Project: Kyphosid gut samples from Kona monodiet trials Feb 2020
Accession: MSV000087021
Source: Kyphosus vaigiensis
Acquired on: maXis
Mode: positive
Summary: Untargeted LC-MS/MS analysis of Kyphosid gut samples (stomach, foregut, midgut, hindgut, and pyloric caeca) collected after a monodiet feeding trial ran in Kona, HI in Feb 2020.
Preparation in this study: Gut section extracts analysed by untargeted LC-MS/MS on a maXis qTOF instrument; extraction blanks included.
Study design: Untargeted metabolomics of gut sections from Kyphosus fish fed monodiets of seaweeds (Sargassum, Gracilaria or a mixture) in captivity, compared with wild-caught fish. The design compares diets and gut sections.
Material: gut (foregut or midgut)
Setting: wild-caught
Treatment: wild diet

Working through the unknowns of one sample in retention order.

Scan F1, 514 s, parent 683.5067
strong (>30%): 683.507 [precursor]
weak (<5%): 653.497 [C36H70NaO8+ (loss of CH2O)] 654.498 655.502
Annotation: Tentative composition C37H72NaO9+. (p = 0.72)

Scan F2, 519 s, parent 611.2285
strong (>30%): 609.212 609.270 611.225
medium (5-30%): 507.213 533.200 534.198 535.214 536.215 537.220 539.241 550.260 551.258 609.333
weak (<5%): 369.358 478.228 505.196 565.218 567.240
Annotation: Tentative composition C35H32N4NaO5+. This ion alone may not settle the call.

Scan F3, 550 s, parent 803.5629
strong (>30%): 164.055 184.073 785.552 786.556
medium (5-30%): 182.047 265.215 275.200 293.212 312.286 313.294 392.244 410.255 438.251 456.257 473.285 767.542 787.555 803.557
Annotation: Mass differences fit H2O to 785.552, 2 H2O to 767.542. Formula: undetermined. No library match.

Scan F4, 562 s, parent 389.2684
strong (>30%): 389.269 [precursor]
medium (5-30%): 149.024 [C8H5O3+]
weak (<5%): 119.087 192.040
Annotation: Tentative composition C24H37O4+. (p = 0.82).
Structure candidates for C24H36O4 [M+H]+, most likely first: 0.23 2-[(E)-hexadec-1-enoxy]carbonylbenzoic acid, CCCCCCCCCCCCCCC=COC(=O)c1ccccc1C(=O)O; 0.10 2-[(E)-hexadec-4-enoxy]carbonylbenzoic acid, CCCCCCCCCCCC=CCCCOC(=O)c1ccccc1C(=O)O; 0.08 2-hexadec-15-enoxycarbonylbenzoic acid, C=CCCCCCCCCCCCCCCOC(=O)c1ccccc1C(=O)O; 0.08 2-[(E)-hexadec-10-enoxy]carbonylbenzoic acid, CCCCCC=CCCCCCCCCCOC(=O)c1ccccc1C(=O)O; 0.05 2-[(E)-hexadec-8-enoxy]carbonylbenzoic acid, CCCCCCCC=CCCCCCCCOC(=O)c1ccccc1C(=O)O; 0.46 something else

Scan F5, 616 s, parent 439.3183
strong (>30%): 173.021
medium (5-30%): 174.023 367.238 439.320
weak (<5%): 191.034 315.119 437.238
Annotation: Formula candidates: C22H48O6P+ (67% of fragment height). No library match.

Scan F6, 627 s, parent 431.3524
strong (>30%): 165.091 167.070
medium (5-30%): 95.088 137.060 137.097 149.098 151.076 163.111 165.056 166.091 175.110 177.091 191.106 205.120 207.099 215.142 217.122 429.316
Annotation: Formula candidates: C28H47O3+ (47% of fragment height). Top candidate: [M+H]+ of C28H46O3. If C28H47O3+: main product ions: 217.122 C14H17O2+, 191.106 C12H15O2+, 177.091 C11H13O2+, 167.070 C9H11O3+, 165.091 C10H13O2+, 163.111 C11H15O+, 151.076 C9H11O2+, 137.097 C9H13O+, 137.060 C8H9O2+. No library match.

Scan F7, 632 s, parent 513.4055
strong (>30%): 264.268 [C18H34N+] 265.272
medium (5-30%): 83.061 [C4H7N2+] 252.268 [C17H34N+] 282.279 [C18H36NO+] 347.094 510.559
weak (<5%): 84.062 121.101 283.277 431.349
Annotation: Tentative composition C32H53N2O3+. (p = 0.50)

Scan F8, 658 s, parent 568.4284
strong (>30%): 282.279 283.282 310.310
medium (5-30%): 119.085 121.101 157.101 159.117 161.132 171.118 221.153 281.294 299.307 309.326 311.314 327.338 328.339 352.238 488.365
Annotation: Fragments with one fitting formula: 161.132 C12H17+, 159.117 C12H15+, 121.101 C9H13+. Formula: undetermined. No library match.

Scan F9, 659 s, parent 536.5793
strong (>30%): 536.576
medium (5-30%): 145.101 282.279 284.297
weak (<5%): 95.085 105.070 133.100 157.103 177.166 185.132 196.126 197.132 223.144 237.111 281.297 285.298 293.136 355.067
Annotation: Fragments with one fitting formula: 145.101 C11H13+, 105.070 C8H9+. Formula: undetermined. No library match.
